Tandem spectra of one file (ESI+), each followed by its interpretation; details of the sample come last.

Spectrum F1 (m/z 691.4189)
> 301.140,38 (C16H22NaO4+)
> 413.265,100 (C24H38NaO4+)
> 429.239,6 (C27H34NaO3+)
> 450.343,8
> 579.261,5
> 635.327,19
> 635.435,4
> 691.417,25 (C40H60NaO8+ precursor)
Likely formula C40H60O8 ([M+Na]+, ion C40H60NaO8+). This scan alone may not settle the call. Estimated probability 0.72. Elutes at 226 s.
Ranked candidates for C40H60O8 [M+Na]+: 10% CCC(C)C(=O)c1c(O)c(CC=C(C)C)c(O)c(C(CCCCC(C)C)c2c(O)c(CC=C(C)C)c(O)c(C(O)C(C)CC)c2O)c1O (in silico); 90% none of these

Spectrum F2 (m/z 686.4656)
> 149.022,45 (C8H5O3+)
> 167.033,13 (C8H7O4+)
> 205.086,13 (C12H13O3+)
> 279.159,42 (C16H23O4+)
> 391.284,100 (C24H39O4+)
> 505.345,6
> 675.264,61
> 675.393,6
> 675.443,5
> 686.465,9 (C40H64NO8+ precursor)
Tentative composition C40H64NO8+. Another ion of the same compound would help confirm this. Estimated probability 0.51. Elutes at 223 s.

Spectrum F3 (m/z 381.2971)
> 102.128,4
> 267.267,14 (C18H35O+)
> 298.312,16
> 312.327,4
> 341.305,55 (C21H41O3+ (loss of HNaO))
> 359.206,5
> 359.315,30
> 359.367,5
> 376.340,6
> 381.297,100 (C21H42NaO4+ precursor)
A weak lead: MG 18:0, C21H42O4, [M+Na]+. Another ion of the same compound would help confirm this. Estimated probability 0.59. Elutes at 220 s.

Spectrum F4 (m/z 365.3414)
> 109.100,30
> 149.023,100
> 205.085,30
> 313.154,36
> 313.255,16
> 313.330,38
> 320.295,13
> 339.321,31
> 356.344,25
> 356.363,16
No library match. No formula scored well. Elutes at 217 s.

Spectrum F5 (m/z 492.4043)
> 102.128,100 (C6H16N+)
> 251.045,10
> 363.171,19
> 365.335,68
> 380.277,15 (C22H38NO4+)
> 383.354,68 (C27H45N+•)
> 401.211,23
> 401.342,30 (C27H45O2+ (loss of C3H9NO2))
> 475.303,19
> 492.405,44 (C30H54NO4+ precursor)
Tentative composition C30H54NO4+. This scan alone may not settle the call. Estimated probability 0.79. Elutes at 218 s.

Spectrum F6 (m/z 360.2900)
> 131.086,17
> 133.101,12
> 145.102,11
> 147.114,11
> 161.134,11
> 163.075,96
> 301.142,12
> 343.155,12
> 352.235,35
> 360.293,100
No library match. No formula scored well. Low-mass fragments fit 145.102 C11H13+, 133.101 C10H13+, 131.086 C10H11+. Elutes at 227 s.

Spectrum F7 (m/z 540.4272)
> 165.090,22 (C10H13O2+)
> 191.106,47 (C12H15O2+)
> 235.096,16 (C13H15O4+)
> 253.107,38 (C13H17O5+)
> 271.117,37 (C13H19O6+)
> 436.341,16 (C26H46NO4+)
> 463.397,19 (C26H55O6+ (loss of C5H3N))
> 480.413,45
> 523.399,69 (C31H55O6+ (loss of NH3))
> 540.424,100 (C31H58NO6+ precursor)
Tentative composition C31H58NO6+. Estimated probability 0.69. Elutes at 215 s.

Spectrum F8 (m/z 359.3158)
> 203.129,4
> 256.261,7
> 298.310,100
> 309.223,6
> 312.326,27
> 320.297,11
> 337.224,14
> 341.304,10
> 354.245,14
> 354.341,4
The ion is C21H43O4+. Elutes at 219 s.

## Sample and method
Source: Mus musculus
Time: 1 year old
Genotype: ABCA1/ABCG1 double knockout, macrophage specific (LysM Cre)
Method: QTOF positive mode
Material: retinal tissue
Sex: female
Dataset: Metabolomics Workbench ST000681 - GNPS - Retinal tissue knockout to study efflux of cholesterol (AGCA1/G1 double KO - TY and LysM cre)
